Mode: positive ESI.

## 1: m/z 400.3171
{"mz": [327.228, 309.219, 243.170, 226.144, 225.160, 198.149, 130.086, 114.092, 113.060, 112.076, 74.097, 57.071], "y": [600, 13, 252, 210, 50, 19, 166, 999, 14, 28, 207, 28], "assignment": ["", "", "C12H23N2O3+ (C9H19NO lost)", "C12H20NO3+ (C9H22N2O lost)", "C12H21N2O2+ (C9H21NO2 lost)", "", "C6H12NO2+", "C6H12NO+", "", "", "C4H12N+", ""]}
Identity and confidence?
Ion formula probably C21H42N3O4+. Elutes at 4.5 min.

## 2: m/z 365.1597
{"mz": [365.160, 347.150, 329.138, 319.155, 301.144, 283.133, 273.149, 259.134, 255.139, 241.123, 215.107, 213.128, 199.113, 187.112, 185.096, 173.097, 171.117, 159.080, 157.101, 119.086, 114.092, 109.065], "y": [126, 170, 127, 125, 257, 131, 135, 110, 122, 115, 103, 135, 106, 117, 98, 124, 124, 99, 103, 99, 999, 100], "assignment": ["C19H25O7+ precursor", "C19H23O6+ (H2O lost)", "", "C18H23O5+ (CH2O2 lost)", "C18H21O4+ (CH2O2 + H2O lost)", "C18H19O3+ (CH6O4 lost)", "C17H21O3+ (C2H4O4 lost)", "C16H19O3+ (C3H6O4 lost)", "C17H19O2+ (C2H6O5 lost)", "C16H17O2+ (C3H8O5 lost)", "C14H15O2+ (C5H10O5 lost)", "C15H17O+ (C4H8O6 lost)", "C14H15O+ (C5H10O6 lost)", "C13H15O+ (C6H10O6 lost)", "C13H13O+ (C6H12O6 lost)", "C12H13O+ (C7H12O6 lost)", "C13H15+ (C6H10O7 lost)", "C11H11O+", "C12H13+", "C9H11+", "", "C7H9O+"]}
Best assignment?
Ion C19H25O7+, likely [M+H]+ of C19H24O7; structure open. Elutes at 4.5 min.

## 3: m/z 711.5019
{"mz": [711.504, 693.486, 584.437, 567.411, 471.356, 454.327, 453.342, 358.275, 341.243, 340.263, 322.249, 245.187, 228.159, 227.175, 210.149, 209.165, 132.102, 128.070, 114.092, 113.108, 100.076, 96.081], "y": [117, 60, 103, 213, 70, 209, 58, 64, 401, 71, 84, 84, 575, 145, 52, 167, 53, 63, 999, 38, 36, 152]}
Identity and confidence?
Low-mass fragments fit 132.102 C6H14NO2+, 114.092 C6H12NO+, 96.081 C6H10N+. Formula: undetermined. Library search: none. Elutes at 4.5 min.

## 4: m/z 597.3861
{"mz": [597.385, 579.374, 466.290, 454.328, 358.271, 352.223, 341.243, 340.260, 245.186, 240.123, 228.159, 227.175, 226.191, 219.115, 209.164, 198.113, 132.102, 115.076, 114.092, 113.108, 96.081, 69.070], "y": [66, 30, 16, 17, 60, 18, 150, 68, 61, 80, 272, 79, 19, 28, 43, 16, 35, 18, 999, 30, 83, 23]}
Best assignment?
Low-mass fragments fit 114.092 C6H12NO+, 96.081 C6H10N+. Formula: undetermined. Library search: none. Elutes at 4.5 min.

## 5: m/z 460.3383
{"mz": [442.299, 424.289, 355.223, 337.211, 323.196, 303.336, 224.128, 223.145, 216.971, 216.945, 206.118, 196.134, 194.118, 192.102, 164.106, 133.102, 132.103, 115.095, 114.092, 96.081, 74.097, 57.071], "y": [81, 90, 585, 73, 277, 87, 712, 157, 72, 213, 87, 433, 160, 397, 187, 78, 111, 277, 999, 99, 790, 95], "assignment": ["", "", "", "", "", "", "C12H18NO3+", "C12H19N2O2+", "", "", "C12H16NO2+", "C11H18NO2+", "C11H16NO2+", "C11H14NO2+", "", "C10H13+", "C6H14NO2+", "", "C6H12NO+", "C6H10N+", "C4H12N+", "C4H9+"]}
What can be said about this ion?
Ion C23H46N3O6+, likely [M+NH4]+ of C23H42N2O6; structure open. A better scan would help confirm this. Elutes at 4.6 min.

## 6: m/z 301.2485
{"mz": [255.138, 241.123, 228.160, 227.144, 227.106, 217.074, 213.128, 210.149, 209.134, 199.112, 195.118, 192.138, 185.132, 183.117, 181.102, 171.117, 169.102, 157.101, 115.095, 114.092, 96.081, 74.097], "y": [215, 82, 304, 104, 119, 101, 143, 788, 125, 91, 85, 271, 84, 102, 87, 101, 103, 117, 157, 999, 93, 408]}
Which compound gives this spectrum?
Ion formula probably C16H33N2O3+. Much of the strong signal is not assigned to this ion. Elutes at 4.7 min.

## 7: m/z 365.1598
{"mz": [347.149, 329.138, 319.154, 301.143, 283.132, 273.149, 259.133, 255.138, 241.122, 231.138, 213.128, 199.113, 187.112, 173.096, 159.116, 159.080, 157.102, 145.101, 119.085, 114.092, 107.086, 96.081], "y": [259, 241, 343, 550, 281, 284, 288, 368, 315, 234, 217, 216, 221, 211, 201, 200, 271, 211, 232, 999, 204, 487], "assignment": ["C19H23O6+ (H2O lost)", "", "C18H23O5+ (CH2O2 lost)", "", "", "C17H21O3+ (C2H4O4 lost)", "", "", "", "C15H19O2+ (C4H6O5 lost)", "C15H17O+ (C4H8O6 lost)", "C14H15O+ (C5H10O6 lost)", "C13H15O+ (C6H10O6 lost)", "C12H13O+ (C7H12O6 lost)", "", "C11H11O+", "C12H13+", "C11H13+", "C9H11+", "", "C8H11+", ""]}
Best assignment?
Ion C19H25O7+, likely [M+H]+ of C19H24O7; structure open. Elutes at 4.9 min.

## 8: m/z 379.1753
{"mz": [361.170, 343.155, 315.159, 315.122, 297.148, 287.128, 273.149, 273.113, 269.154, 269.117, 255.138, 241.122, 227.142, 227.106, 203.107, 199.112, 171.117, 157.101, 114.092, 109.065, 107.086, 83.050], "y": [261, 226, 447, 292, 318, 270, 304, 220, 292, 280, 239, 317, 236, 246, 228, 258, 298, 283, 999, 305, 228, 234], "assignment": ["", "C20H23O5+ (2 H2O lost)", "C19H23O4+ (CH2O2 + H2O lost)", "", "", "C17H19O4+ (C3H8O3 lost)", "C17H21O3+ (C3H6O4 lost)", "C16H17O4+ (C4H10O3 lost)", "C18H21O2+ (C2H6O5 lost)", "C17H17O3+ (C3H10O4 lost)", "", "C16H17O2+ (C4H10O5 lost)", "", "", "C13H15O2+ (C7H12O5 lost)", "C14H15O+ (C6H12O6 lost)", "C13H15+", "C12H13+", "", "C7H9O+", "C8H11+", "C5H7O+"]}
Which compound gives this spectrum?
Ion C20H27O7+, likely [M+H]+ of C20H26O7; structure open. Elutes at 4.9 min.

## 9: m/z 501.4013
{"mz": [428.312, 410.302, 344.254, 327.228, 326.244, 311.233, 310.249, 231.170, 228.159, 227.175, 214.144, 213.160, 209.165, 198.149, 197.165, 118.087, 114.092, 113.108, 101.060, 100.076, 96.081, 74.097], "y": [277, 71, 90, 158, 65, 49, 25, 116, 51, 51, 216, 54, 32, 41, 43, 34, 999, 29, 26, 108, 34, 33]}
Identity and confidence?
Low-mass fragments fit 114.092 C6H12NO+, 100.076 C5H10NO+. Formula: undetermined. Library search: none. Elutes at 4.9 min.

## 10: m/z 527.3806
{"mz": [454.291, 436.281, 323.196, 322.213, 245.186, 228.159, 228.123, 227.175, 210.113, 209.164, 209.129, 182.118, 132.102, 115.075, 114.092, 114.056, 113.108, 97.065, 96.081, 74.097, 69.071], "y": [205, 46, 25, 32, 112, 193, 23, 93, 38, 14, 12, 20, 42, 10, 999, 30, 32, 12, 65, 65, 13], "assignment": ["", "", "", "", "C12H25N2O3+", "C12H22NO3+", "", "C12H23N2O2+", "", "", "", "", "C6H14NO2+", "", "C6H12NO+", "", "", "", "C6H10N+", "C4H12N+", ""]}
Best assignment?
Ion C27H51N4O6+, likely [M+H]+ of C27H50N4O6; structure open. A better scan would help confirm this. Elutes at 4.9 min.

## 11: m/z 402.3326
{"mz": [329.243, 311.233, 245.186, 228.160, 227.175, 198.149, 197.165, 132.102, 115.076, 114.092, 113.108, 96.081, 74.097, 57.071], "y": [172, 45, 100, 186, 52, 33, 42, 60, 15, 999, 21, 12, 99, 12], "assignment": ["", "", "C12H25N2O3+ (C9H19NO lost)", "C12H22NO3+ (C9H22N2O lost)", "C12H23N2O2+ (C9H21NO2 lost)", "", "C11H21N2O+", "C6H14NO2+", "", "C6H12NO+", "", "", "C4H12N+", ""]}
What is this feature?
Ion formula probably C21H44N3O4+. Elutes at 4.9 min.

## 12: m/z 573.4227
{"mz": [500.333, 482.323, 468.310, 358.271, 341.243, 340.260, 256.154, 245.186, 228.160, 227.176, 223.145, 210.148, 210.113, 209.165, 182.118, 132.102, 115.075, 114.092, 111.044, 96.081, 74.097, 69.071], "y": [200, 56, 86, 55, 423, 58, 23, 86, 443, 79, 33, 26, 63, 89, 23, 41, 27, 999, 27, 92, 53, 32], "assignment": ["C25H46N3O7+ (C4H11N lost)", "", "", "C18H36N3O4+", "", "C18H34N3O3+", "", "C12H25N2O3+", "C12H22NO3+", "C12H23N2O2+", "", "", "C11H16NO3+", "C12H21N2O+", "", "C6H14NO2+", "", "C6H12NO+", "", "C6H10N+", "C4H12N+", ""]}
What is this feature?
Ion C29H57N4O7+, likely [M+NH4]+ of C29H53N3O7; structure open. A better scan would help confirm this. Elutes at 5.0 min.
Candidates for C29H53N3O7 [M+NH4]+, with the chance of each: COC(=O)CCCCCNC(=O)CCCCCNC(=O)CCCCCNC(=O)CCCCC(=O)OC(C)(C)C (in silico), p=0.11 | other, p=0.89

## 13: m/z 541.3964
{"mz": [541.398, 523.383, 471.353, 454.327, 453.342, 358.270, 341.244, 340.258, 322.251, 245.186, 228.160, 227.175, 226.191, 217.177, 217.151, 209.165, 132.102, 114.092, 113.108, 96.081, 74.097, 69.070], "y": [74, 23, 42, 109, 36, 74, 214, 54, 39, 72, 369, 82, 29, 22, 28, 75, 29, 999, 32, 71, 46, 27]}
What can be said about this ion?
Low-mass fragments fit 114.092 C6H12NO+, 96.081 C6H10N+. Formula: undetermined. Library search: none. Elutes at 5.0 min.

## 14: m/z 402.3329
{"mz": [384.256, 358.274, 356.258, 329.244, 311.234, 245.186, 242.192, 228.159, 227.176, 209.165, 204.175, 198.149, 197.164, 132.102, 115.076, 114.092, 113.108, 97.065, 96.081, 74.097, 69.070, 57.071], "y": [22, 25, 40, 162, 38, 86, 13, 169, 57, 14, 85, 24, 45, 48, 18, 999, 18, 13, 32, 258, 16, 27], "assignment": ["", "", "", "", "", "C12H25N2O3+ (C9H19NO lost)", "", "", "C12H23N2O2+ (C9H21NO2 lost)", "", "C14H22N+ (C7H22N2O4 lost)", "", "", "C6H14NO2+", "", "C6H12NO+", "", "", "", "C4H12N+", "", ""]}
Identity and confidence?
Ion formula probably C21H44N3O4+. Elutes at 5.0 min.

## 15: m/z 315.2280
{"mz": [297.148, 269.154, 269.117, 255.140, 241.123, 231.171, 227.108, 223.148, 218.936, 214.144, 213.128, 213.090, 209.133, 199.112, 171.117, 169.101, 157.102, 143.085, 118.087, 114.092, 101.060, 86.060], "y": [42, 95, 54, 57, 58, 88, 52, 50, 46, 131, 43, 43, 42, 56, 44, 48, 65, 45, 68, 999, 115, 54], "assignment": ["", "", "", "", "", "C11H23N2O3+ (C5H8O lost)", "", "", "", "C11H20NO3+ (C5H11NO lost)", "", "", "", "", "C13H15+ (C3H16N2O4 lost)", "C13H13+ (C3H18N2O4 lost)", "C12H13+ (C4H18N2O4 lost)", "C11H11+ (C5H20N2O4 lost)", "C5H12NO2+ (C11H19NO2 lost)", "C6H12NO+", "C5H9O2+", "C4H8NO+"]}
Best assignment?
Ion C16H31N2O4+, likely [M+H]+ of C16H30N2O4; structure open. Elutes at 5.0 min.

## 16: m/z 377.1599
{"mz": [377.161, 359.147, 331.154, 313.143, 285.149, 271.132, 267.138, 253.123, 243.137, 239.142, 225.128, 199.112, 185.132, 183.117, 171.117, 157.102, 145.101, 114.092, 107.086, 93.070, 83.050, 74.097], "y": [441, 245, 254, 245, 245, 258, 210, 139, 140, 146, 215, 148, 146, 180, 164, 188, 146, 999, 150, 140, 143, 146], "assignment": ["C20H25O7+ precursor", "", "", "", "C18H21O3+ (C2H4O4 lost)", "", "C18H19O2+ (C2H6O5 lost)", "C17H17O2+ (C3H8O5 lost)", "", "", "C16H17O+ (C4H8O6 lost)", "C14H15O+ (C6H10O6 lost)", "C14H17+ (C6H8O7 lost)", "C14H15+ (C6H10O7 lost)", "C13H15+", "C12H13+", "C11H13+", "", "C8H11+", "C7H9+", "C5H7O+", ""]}
Which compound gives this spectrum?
Ion C20H25O7+, likely [M+H]+ of C20H24O7; structure open. Elutes at 5.1 min.

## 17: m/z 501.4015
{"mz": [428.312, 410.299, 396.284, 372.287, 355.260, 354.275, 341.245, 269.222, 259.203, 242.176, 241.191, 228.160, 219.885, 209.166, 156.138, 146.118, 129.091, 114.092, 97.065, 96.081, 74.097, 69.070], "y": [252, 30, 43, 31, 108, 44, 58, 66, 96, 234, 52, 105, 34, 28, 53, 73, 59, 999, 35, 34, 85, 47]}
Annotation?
Low-mass fragments fit 146.118 C7H16NO2+, 129.091 C7H13O2+, 114.092 C6H12NO+, 74.097 C4H12N+. Formula: undetermined. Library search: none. Elutes at 5.2 min.

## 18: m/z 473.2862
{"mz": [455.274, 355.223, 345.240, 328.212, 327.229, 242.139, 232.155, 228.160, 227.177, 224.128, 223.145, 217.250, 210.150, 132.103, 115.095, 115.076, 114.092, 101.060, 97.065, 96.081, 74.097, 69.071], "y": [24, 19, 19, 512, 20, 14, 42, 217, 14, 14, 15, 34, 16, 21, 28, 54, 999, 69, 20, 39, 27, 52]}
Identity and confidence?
Low-mass fragments fit 115.076 C6H11O2+, 114.092 C6H12NO+, 101.060 C5H9O2+, 69.071 C5H9+. Formula: undetermined. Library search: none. Elutes at 5.2 min.

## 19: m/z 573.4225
{"mz": [468.307, 450.296, 422.299, 341.243, 337.213, 336.228, 303.330, 245.186, 228.160, 227.176, 224.128, 223.144, 217.046, 209.166, 196.133, 132.102, 115.076, 114.092, 96.081, 83.050, 74.097, 52.033], "y": [551, 131, 60, 24, 74, 43, 31, 127, 260, 106, 338, 33, 92, 24, 95, 33, 24, 999, 54, 32, 47, 23], "assignment": ["", "", "", "", "", "", "", "C12H25N2O3+", "C12H22NO3+", "C12H23N2O2+", "C12H18NO3+", "", "C7H9N2O6+", "", "C11H18NO2+", "", "", "C6H12NO+", "C6H10N+", "", "C4H12N+", ""]}
What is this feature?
Ion C29H57N4O7+, likely [M+NH4]+ of C29H53N3O7; structure open. A better scan would help confirm this. Elutes at 5.2 min.
Candidates for C29H53N3O7 [M+NH4]+, with the chance of each: COC(=O)CCCCCNC(=O)CCCCCNC(=O)CCCCCNC(=O)CCCCC(=O)OC(C)(C)C (in silico), p=0.11 | other, p=0.89

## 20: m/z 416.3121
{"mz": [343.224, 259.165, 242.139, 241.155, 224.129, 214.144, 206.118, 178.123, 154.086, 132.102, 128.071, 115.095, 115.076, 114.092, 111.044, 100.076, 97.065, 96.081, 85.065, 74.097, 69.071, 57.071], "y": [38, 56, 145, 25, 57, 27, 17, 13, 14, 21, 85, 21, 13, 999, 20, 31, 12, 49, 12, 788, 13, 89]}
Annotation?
Ranked ion formulas (unconfirmed): C21H42N3O5+, score 0.54. Top candidate: [M+H]+ of C21H41N3O5. Assuming C21H42N3O5+: main product ions: 259.165 C12H23N2O4+, 242.139 C12H20NO4+, 224.129 C12H18NO3+, 128.071 C6H10NO2+, 114.092 C6H12NO+, 96.081 C6H10N+, 74.097 C4H12N+, 57.071 C4H9+. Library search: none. Elutes at 5.3 min.

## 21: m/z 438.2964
{"mz": [438.295, 303.319, 293.223, 231.170, 228.159, 223.144, 214.144, 208.133, 194.118, 191.107, 180.138, 152.107, 149.059, 115.095, 114.092, 110.060, 100.076, 96.081, 95.050, 84.081, 79.055, 74.097], "y": [88, 81, 67, 71, 345, 47, 101, 317, 198, 49, 83, 141, 72, 86, 999, 46, 127, 346, 174, 324, 47, 406], "assignment": ["C23H40N3O5+ precursor", "", "C17H29N2O2+ (C6H11NO3 lost)", "", "", "C12H19N2O2+", "C11H20NO3+", "C12H18NO2+", "C11H16NO2+", "C12H15O2+", "C11H18NO+", "C9H14NO+", "C9H9O2+", "", "C6H12NO+", "C6H8NO+", "C5H10NO+", "C6H10N+", "C6H7O+", "C5H10N+", "C6H7+", "C4H12N+"]}
What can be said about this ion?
Ion C23H40N3O5+, likely [M+H]+ of C23H39N3O5; structure open. A better scan would help confirm this. Elutes at 5.3 min.

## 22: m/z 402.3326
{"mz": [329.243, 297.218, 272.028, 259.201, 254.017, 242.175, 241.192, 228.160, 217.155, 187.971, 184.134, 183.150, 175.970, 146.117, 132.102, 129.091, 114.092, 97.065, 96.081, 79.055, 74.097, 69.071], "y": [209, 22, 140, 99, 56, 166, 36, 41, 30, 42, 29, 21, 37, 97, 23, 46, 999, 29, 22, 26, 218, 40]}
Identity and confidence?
Low-mass fragments fit 114.092 C6H12NO+, 74.097 C4H12N+. Formula: undetermined. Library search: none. Elutes at 5.4 min.

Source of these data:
Source given for the study: environmental samples
Mass spectrometer: Q Exactive HF
Study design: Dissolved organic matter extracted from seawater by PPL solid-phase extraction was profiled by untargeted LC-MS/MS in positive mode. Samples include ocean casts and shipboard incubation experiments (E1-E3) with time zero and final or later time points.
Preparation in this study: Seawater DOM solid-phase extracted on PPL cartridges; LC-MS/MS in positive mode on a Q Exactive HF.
Sample metadata: setting: incubation experiment E1; material: seawater dissolved organic matter; extract: PPL solid-phase extraction; method: LC-MS/MS positive mode, Q Exactive HF
Project: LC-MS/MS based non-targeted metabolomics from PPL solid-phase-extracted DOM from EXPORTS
Tags: DOM, LC-MS/MS
